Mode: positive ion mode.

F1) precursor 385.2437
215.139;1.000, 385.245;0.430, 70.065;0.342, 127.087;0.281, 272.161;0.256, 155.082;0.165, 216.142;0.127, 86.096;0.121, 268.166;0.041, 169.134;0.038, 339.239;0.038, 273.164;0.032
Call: Ion C18H33N4O5+, likely [M+H]+ of C18H32N4O5; structure open. Class: Polypeptides. It comes off at 3.2 min.
Peaks:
70.065: C4H8N+
86.096: C5H12N+
127.087: C6H11N2O+
155.082: C7H11N2O2+
385.245: C18H33N4O5+ (precursor)
Ranked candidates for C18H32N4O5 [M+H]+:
0.11 CCC(C)C(N)C(=O)NCC(=O)N1CCCC1C(=O)NC(C(=O)O)C(C)C (in silico)
0.11 CC(C)CC(N)C(=O)NCC(=O)N1CCCC1C(=O)NC(C(=O)O)C(C)C (in silico)
0.78 not listed

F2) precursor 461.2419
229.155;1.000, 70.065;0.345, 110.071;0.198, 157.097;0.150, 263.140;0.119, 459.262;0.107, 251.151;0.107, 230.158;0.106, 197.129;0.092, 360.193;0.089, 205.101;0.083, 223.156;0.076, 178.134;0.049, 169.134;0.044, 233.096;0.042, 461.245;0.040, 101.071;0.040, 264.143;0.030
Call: Ion C20H37N4O6S+, likely [M+H]+ of C20H36N4O6S; structure open. It comes off at 3.9 min.

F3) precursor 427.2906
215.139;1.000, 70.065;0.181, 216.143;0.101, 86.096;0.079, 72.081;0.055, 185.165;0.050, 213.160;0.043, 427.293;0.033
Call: Ion C21H39N4O5+, likely [M+H]+ of C21H38N4O5; structure open. It comes off at 4.0 min.

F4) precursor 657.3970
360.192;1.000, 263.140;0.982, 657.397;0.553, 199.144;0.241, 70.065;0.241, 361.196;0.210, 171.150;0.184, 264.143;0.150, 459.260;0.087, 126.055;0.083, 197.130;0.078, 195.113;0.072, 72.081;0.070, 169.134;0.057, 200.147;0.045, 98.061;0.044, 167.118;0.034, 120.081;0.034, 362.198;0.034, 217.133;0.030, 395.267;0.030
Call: [M+H]+ of C34H52N6O7; probably CC(C)C(N)C(=O)NC(C(=O)NC(C(=O)N1CCCC1C(=O)N1CCCC1C(=O)NC(Cc1ccccc1)C(=O)O)C(C)C)C(C)C or a near isomer. It comes off at 5.7 min.
Peaks:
70.065: C4H8N+
72.081: C4H10N+
98.061: C5H8NO+
126.055: C6H8NO2+
263.140: C17H17N3+•
657.397: C34H53N6O7+ (precursor)
Ranked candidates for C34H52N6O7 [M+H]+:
0.71 CC(C)C(N)C(=O)NC(C(=O)NC(C(=O)N1CCCC1C(=O)N1CCCC1C(=O)NC(Cc1ccccc1)C(=O)O)C(C)C)C(C)C
0.29 not listed

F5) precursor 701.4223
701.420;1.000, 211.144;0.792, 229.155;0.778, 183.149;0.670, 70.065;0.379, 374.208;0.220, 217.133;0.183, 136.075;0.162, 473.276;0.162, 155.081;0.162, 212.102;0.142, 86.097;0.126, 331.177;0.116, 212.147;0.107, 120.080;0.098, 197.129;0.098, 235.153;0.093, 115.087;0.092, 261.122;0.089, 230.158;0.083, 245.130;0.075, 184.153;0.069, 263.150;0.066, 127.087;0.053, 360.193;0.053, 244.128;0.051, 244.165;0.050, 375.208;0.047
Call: Ion C36H57N6O8+, likely [M+H]+ of C36H56N6O8; structure open. It comes off at 6.1 min.
Peaks:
70.065: C4H8N+
86.097: C5H12N+
115.087: C5H11N2O+
136.075: C8H10NO+
155.081: C7H11N2O2+
212.102: C9H14N3O3+
217.133: C13H17N2O+
229.155: C11H21N2O3+
235.153: C11H23O5+
244.128: C10H18N3O4+
244.165: C11H22N3O3+
261.122: C14H17N2O3+
263.150: C13H19N4O2+
701.420: C36H57N6O8+ (precursor)

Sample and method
Source: Burkholderia
Acquired on: impact
This injection: time: 24 h; extract: solid-phase extraction; medium: LB; strain: Burkholderia cenocepacia K56-2
Dataset: Burkholderia trimethoprim LB
